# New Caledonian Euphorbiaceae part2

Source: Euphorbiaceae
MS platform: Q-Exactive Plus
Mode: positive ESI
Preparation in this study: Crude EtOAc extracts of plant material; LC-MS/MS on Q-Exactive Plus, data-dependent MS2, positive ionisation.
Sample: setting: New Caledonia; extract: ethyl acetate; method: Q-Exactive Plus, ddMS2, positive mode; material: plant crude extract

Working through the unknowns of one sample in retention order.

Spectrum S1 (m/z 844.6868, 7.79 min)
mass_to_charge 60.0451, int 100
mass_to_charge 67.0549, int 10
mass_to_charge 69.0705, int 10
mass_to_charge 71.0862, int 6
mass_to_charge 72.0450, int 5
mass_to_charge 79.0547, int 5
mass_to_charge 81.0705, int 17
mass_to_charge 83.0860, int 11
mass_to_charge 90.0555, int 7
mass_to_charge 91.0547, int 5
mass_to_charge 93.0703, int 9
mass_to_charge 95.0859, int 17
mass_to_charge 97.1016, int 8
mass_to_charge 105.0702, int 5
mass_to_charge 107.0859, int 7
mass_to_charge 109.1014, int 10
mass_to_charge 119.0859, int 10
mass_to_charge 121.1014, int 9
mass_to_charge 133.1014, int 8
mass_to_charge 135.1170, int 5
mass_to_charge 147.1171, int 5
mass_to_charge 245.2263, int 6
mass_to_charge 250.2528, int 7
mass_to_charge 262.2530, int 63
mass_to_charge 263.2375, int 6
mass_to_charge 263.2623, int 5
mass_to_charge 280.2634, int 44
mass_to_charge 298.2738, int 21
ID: By mass alone: 147.1171 C11H15+, 135.1170 C10H15+, 119.0859 C9H11+, 109.1014 C8H13+, 107.0859 C8H11+, 105.0702 C8H9+, 97.1016 C7H13+, 95.0859 C7H11+, 93.0703 C7H9+, 91.0547 C7H7+, 90.0555 C3H8NO2+, 83.0860 C6H11+, 81.0705 C6H9+, 79.0547 C6H7+, 71.0862 C5H11+, 69.0705 C5H9+, 67.0549 C5H7+, 60.0451 C2H6NO+.

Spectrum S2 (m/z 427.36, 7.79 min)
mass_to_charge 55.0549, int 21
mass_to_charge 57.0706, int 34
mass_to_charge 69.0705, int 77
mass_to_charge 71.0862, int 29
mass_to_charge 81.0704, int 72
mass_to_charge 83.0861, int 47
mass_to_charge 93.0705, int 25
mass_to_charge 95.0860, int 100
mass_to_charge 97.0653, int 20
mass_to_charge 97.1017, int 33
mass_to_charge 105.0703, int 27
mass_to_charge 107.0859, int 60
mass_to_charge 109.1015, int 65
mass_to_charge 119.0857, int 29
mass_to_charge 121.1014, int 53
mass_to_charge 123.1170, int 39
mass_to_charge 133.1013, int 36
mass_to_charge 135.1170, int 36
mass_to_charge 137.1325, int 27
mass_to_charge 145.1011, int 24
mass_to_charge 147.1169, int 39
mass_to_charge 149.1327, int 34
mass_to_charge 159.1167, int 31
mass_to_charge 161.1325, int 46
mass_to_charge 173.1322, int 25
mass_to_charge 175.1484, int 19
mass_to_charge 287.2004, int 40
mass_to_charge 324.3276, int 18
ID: By mass alone: 173.1322 C13H17+, 161.1325 C12H17+, 159.1167 C12H15+, 149.1327 C11H17+, 147.1169 C11H15+, 145.1011 C11H13+, 137.1325 C10H17+, 135.1170 C10H15+, 123.1170 C9H15+, 119.0857 C9H11+, 109.1015 C8H13+, 107.0859 C8H11+, 105.0703 C8H9+, 97.1017 C7H13+, 97.0653 C6H9O+, 95.0860 C7H11+, 93.0705 C7H9+, 83.0861 C6H11+, 81.0704 C6H9+, 71.0862 C5H11+, 69.0705 C5H9+, 57.0706 C4H9+, 55.0549 C4H7+.

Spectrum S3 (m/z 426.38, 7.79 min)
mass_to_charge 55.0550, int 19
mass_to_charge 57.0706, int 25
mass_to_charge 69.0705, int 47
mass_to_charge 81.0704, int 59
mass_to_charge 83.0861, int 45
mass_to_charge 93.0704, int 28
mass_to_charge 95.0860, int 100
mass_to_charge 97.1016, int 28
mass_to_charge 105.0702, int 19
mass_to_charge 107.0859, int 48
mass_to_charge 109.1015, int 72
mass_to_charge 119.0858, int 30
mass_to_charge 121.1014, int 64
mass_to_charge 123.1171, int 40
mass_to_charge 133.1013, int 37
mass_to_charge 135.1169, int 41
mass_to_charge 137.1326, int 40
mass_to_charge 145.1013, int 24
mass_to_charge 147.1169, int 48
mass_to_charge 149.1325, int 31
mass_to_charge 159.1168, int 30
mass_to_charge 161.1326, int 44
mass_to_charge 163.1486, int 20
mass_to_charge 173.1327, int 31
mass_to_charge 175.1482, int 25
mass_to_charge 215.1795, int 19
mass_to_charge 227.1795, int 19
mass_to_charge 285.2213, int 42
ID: Ion formula probably C30H49O+. What was isolated is the M+1 isotope of that ion. Confidence 0.69.

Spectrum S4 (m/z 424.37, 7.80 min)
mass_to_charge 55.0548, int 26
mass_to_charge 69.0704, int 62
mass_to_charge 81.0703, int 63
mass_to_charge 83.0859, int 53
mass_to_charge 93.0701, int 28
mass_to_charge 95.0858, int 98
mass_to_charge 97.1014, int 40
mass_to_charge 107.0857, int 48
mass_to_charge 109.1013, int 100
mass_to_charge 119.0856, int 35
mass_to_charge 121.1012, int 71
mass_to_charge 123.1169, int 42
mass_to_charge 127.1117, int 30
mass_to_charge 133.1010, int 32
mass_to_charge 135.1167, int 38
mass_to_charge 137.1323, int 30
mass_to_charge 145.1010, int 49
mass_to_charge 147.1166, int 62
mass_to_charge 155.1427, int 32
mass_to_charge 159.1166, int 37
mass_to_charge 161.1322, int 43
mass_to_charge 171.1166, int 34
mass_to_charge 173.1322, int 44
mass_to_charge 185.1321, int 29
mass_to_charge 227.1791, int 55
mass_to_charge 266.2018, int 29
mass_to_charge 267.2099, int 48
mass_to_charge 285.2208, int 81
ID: By mass alone: 173.1322 C13H17+, 171.1166 C13H15+, 159.1166 C12H15+, 147.1166 C11H15+, 145.1010 C11H13+, 137.1323 C10H17+, 135.1167 C10H15+, 127.1117 C8H15O+, 123.1169 C9H15+, 119.0856 C9H11+, 109.1013 C8H13+, 107.0857 C8H11+, 97.1014 C7H13+, 95.0858 C7H11+, 93.0701 C7H9+, 83.0859 C6H11+, 81.0703 C6H9+, 69.0704 C5H9+, 55.0548 C4H7+.

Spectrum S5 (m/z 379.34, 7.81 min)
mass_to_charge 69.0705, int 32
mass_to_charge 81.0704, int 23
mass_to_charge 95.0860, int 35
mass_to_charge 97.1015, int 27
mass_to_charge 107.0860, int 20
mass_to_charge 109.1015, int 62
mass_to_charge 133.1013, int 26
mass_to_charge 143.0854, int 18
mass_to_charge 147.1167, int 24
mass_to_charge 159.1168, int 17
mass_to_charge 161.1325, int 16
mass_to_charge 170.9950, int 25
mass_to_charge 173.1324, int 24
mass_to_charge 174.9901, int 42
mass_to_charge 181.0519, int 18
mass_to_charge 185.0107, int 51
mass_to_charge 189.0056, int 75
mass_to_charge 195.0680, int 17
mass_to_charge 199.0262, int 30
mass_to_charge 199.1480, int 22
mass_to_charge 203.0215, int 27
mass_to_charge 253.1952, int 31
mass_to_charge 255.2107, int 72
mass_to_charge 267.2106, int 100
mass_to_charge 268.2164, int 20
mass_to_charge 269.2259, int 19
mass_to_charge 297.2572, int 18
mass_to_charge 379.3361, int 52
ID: By mass alone: 173.1324 C13H17+, 161.1325 C12H17+, 159.1168 C12H15+, 147.1167 C11H15+, 143.0854 C11H11+, 109.1015 C8H13+, 107.0860 C8H11+, 97.1015 C7H13+, 95.0860 C7H11+, 81.0704 C6H9+, 69.0705 C5H9+.

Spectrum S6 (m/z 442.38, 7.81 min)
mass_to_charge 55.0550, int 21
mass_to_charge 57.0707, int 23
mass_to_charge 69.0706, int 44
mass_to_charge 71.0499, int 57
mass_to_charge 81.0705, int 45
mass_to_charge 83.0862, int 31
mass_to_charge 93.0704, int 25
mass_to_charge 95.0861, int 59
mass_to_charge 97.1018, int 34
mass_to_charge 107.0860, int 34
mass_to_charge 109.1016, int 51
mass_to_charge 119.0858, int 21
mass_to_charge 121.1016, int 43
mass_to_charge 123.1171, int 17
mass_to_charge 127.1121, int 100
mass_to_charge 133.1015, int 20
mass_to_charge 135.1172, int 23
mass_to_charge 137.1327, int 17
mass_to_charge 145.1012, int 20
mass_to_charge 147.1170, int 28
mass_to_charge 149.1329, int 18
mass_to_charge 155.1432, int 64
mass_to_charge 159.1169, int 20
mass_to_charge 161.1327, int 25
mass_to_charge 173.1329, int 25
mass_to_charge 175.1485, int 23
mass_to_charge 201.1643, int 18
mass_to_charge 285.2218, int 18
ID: By mass alone: 173.1329 C13H17+, 161.1327 C12H17+, 159.1169 C12H15+, 155.1432 C10H19O+, 149.1329 C11H17+, 147.1170 C11H15+, 145.1012 C11H13+, 137.1327 C10H17+, 135.1172 C10H15+, 127.1121 C8H15O+, 123.1171 C9H15+, 119.0858 C9H11+, 109.1016 C8H13+, 107.0860 C8H11+, 97.1018 C7H13+, 95.0861 C7H11+, 93.0704 C7H9+, 83.0862 C6H11+, 81.0705 C6H9+, 71.0499 C4H7O+, 69.0706 C5H9+.

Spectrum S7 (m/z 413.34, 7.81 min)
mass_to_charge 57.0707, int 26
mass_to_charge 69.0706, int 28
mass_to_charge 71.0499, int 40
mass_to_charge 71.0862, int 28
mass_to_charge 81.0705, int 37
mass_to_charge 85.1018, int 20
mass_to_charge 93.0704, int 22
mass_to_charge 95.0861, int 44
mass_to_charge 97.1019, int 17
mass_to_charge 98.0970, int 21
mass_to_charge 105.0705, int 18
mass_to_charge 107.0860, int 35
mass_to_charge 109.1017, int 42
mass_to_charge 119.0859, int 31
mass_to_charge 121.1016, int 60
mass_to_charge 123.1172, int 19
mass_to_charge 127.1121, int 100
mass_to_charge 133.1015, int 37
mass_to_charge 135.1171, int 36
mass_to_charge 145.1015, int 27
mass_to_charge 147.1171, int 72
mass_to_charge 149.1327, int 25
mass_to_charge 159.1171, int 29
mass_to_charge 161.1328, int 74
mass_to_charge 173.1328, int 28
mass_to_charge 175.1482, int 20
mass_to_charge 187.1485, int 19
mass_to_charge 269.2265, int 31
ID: By mass alone: 173.1328 C13H17+, 161.1328 C12H17+, 159.1171 C12H15+, 149.1327 C11H17+, 147.1171 C11H15+, 145.1015 C11H13+, 135.1171 C10H15+, 127.1121 C8H15O+, 123.1172 C9H15+, 119.0859 C9H11+, 109.1017 C8H13+, 107.0860 C8H11+, 105.0705 C8H9+, 98.0970 C6H12N+, 97.1019 C7H13+, 95.0861 C7H11+, 93.0704 C7H9+, 85.1018 C6H13+, 81.0705 C6H9+, 71.0862 C5H11+, 71.0499 C4H7O+, 69.0706 C5H9+.

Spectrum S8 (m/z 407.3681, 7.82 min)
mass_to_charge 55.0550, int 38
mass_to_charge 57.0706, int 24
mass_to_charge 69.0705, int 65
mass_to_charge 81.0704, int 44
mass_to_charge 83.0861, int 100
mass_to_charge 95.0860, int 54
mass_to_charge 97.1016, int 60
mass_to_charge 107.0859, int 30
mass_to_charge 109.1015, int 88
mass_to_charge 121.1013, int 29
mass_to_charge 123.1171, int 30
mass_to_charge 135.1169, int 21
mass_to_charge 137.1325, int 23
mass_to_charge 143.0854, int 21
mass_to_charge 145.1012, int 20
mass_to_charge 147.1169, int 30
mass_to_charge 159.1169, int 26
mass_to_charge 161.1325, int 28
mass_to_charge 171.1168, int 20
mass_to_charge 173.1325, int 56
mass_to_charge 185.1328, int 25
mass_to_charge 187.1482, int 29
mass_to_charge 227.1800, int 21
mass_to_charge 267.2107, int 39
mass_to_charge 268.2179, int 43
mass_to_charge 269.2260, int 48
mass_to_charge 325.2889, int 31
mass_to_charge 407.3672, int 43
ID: By mass alone: 173.1325 C13H17+, 171.1168 C13H15+, 161.1325 C12H17+, 159.1169 C12H15+, 147.1169 C11H15+, 145.1012 C11H13+, 143.0854 C11H11+, 137.1325 C10H17+, 135.1169 C10H15+, 123.1171 C9H15+, 109.1015 C8H13+, 107.0859 C8H11+, 97.1016 C7H13+, 95.0860 C7H11+, 83.0861 C6H11+, 81.0704 C6H9+, 69.0705 C5H9+, 57.0706 C4H9+, 55.0550 C4H7+.
